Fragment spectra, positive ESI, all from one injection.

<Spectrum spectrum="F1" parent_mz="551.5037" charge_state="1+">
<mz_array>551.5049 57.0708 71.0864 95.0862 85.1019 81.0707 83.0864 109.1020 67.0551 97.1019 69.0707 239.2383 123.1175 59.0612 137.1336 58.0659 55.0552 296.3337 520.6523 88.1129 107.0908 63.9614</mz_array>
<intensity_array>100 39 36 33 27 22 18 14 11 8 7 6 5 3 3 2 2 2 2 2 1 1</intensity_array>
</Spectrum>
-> Ion formula probably C35H67O4+. Retention time: 16.8 min.
Peaks:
  55.0552 = C4H7+
  57.0708 = C4H9+
  67.0551 = C5H7+
  69.0707 = C5H9+
  71.0864 = C5H11+
  81.0707 = C6H9+
  83.0864 = C6H11+
  85.1019 = C6H13+
  95.0862 = C7H11+
  97.1019 = C7H13+
  109.1020 = C8H13+
  123.1175 = C9H15+
  137.1336 = C10H17+
  239.2383 = C16H31O+
  551.5049 = C35H67O4+ (precursor)

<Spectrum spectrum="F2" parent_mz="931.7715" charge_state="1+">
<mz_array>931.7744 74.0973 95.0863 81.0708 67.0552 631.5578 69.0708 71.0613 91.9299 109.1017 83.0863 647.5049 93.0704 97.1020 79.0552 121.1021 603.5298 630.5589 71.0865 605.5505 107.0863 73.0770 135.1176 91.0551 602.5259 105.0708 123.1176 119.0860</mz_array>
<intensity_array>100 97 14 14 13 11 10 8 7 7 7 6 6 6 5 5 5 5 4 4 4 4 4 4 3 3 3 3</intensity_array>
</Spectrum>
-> Ion formula probably C59H104NaO6+. Retention time: 16.8 min.

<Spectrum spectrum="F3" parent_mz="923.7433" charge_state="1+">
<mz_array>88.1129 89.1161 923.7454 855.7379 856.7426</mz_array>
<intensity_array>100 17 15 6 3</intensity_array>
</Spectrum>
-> The ion is C57H104KO6+. Another ion of the same compound would help confirm this. Some main peaks are unassigned, so the spectrum may be mixed. Retention time: 16.8 min.

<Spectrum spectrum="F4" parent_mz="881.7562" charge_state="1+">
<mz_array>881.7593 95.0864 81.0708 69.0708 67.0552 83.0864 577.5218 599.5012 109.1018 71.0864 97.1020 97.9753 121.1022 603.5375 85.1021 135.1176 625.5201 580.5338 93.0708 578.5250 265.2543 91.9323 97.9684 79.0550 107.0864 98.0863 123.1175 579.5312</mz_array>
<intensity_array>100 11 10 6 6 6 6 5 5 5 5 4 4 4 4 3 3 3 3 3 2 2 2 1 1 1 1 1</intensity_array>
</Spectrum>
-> Ion C55H102NaO6+, likely [M+Na]+ of C55H102O6; structure open. (p = 0.88). Retention time: 16.9 min.
Peaks:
  67.0552 = C5H7+
  69.0708 = C5H9+
  71.0864 = C5H11+
  79.0550 = C6H7+
  81.0708 = C6H9+
  83.0864 = C6H11+
  85.1021 = C6H13+
  93.0708 = C7H9+
  95.0864 = C7H11+
  97.1020 = C7H13+
  107.0864 = C8H11+
  109.1018 = C8H13+
  121.1022 = C9H13+
  123.1175 = C9H15+
  135.1176 = C10H15+
  265.2543 = C18H33O+
  599.5012 = C37H68NaO4+
  625.5201 = C39H70NaO4+
  881.7593 = C55H102NaO6+ (precursor)

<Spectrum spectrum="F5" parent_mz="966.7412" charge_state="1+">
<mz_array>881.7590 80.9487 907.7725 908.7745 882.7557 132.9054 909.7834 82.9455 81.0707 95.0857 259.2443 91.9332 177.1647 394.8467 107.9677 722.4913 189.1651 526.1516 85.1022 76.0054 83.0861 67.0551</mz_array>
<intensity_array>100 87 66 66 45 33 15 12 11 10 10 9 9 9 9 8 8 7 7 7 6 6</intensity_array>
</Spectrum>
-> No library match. No formula scored well. By mass alone: 95.0857 C7H11+, 85.1022 C6H13+, 83.0861 C6H11+, 81.0707 C6H9+, 67.0551 C5H7+. Retention time: 16.9 min.

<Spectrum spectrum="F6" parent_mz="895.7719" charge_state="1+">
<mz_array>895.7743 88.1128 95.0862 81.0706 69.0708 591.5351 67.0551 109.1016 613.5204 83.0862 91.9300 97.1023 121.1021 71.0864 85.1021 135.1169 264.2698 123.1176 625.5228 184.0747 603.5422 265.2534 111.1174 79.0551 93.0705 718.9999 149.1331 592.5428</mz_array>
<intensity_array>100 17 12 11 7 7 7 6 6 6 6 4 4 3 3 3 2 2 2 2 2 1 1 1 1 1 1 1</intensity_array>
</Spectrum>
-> Ion formula probably C56H104NaO6+. Class: Glycerolipids. (p = 0.88). Retention time: 16.9 min.
Peaks:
  67.0551 = C5H7+
  69.0708 = C5H9+
  71.0864 = C5H11+
  79.0551 = C6H7+
  81.0706 = C6H9+
  83.0862 = C6H11+
  85.1021 = C6H13+
  93.0705 = C7H9+
  95.0862 = C7H11+
  97.1023 = C7H13+
  109.1016 = C8H13+
  111.1174 = C8H15+
  121.1021 = C9H13+
  123.1176 = C9H15+
  135.1169 = C10H15+
  149.1331 = C11H17+
  603.5422 = C39H71O4+
  625.5228 = C39H70NaO4+
  895.7743 = C56H104NaO6+ (precursor)

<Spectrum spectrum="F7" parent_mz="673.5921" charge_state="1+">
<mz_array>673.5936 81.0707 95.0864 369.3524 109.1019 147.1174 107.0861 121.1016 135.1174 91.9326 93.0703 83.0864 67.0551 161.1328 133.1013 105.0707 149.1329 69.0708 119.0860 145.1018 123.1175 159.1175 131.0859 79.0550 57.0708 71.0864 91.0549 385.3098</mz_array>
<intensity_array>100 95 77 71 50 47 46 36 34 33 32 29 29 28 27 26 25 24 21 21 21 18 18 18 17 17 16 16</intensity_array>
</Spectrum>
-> Probably CE 20:4, C47H76O2, as [M+H]+. (p = 0.84). Retention time: 16.8 min.
Peaks:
  57.0708 = C4H9+
  67.0551 = C5H7+
  69.0708 = C5H9+
  71.0864 = C5H11+
  79.0550 = C6H7+
  81.0707 = C6H9+
  83.0864 = C6H11+
  91.0549 = C7H7+
  93.0703 = C7H9+
  95.0864 = C7H11+
  105.0707 = C8H9+
  107.0861 = C8H11+
  109.1019 = C8H13+
  119.0860 = C9H11+
  121.1016 = C9H13+
  123.1175 = C9H15+
  131.0859 = C10H11+
  133.1013 = C10H13+
  135.1174 = C10H15+
  145.1018 = C11H13+
  147.1174 = C11H15+
  149.1329 = C11H17+
  159.1175 = C12H15+
  161.1328 = C12H17+
  369.3524 = C27H45+
  385.3098 = C26H41O2+
  673.5936 = C47H77O2+ (precursor)

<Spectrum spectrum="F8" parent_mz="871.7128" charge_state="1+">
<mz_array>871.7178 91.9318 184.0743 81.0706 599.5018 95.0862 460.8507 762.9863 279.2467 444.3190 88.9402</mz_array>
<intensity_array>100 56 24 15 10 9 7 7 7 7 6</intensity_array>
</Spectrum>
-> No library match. No formula scored well. By mass alone: 95.0862 C7H11+, 81.0706 C6H9+. Retention time: 16.8 min.

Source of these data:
Instrument: Q-Exactive
Preparation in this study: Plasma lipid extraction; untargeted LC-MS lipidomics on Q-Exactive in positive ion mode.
Run type: pooled QC
Project: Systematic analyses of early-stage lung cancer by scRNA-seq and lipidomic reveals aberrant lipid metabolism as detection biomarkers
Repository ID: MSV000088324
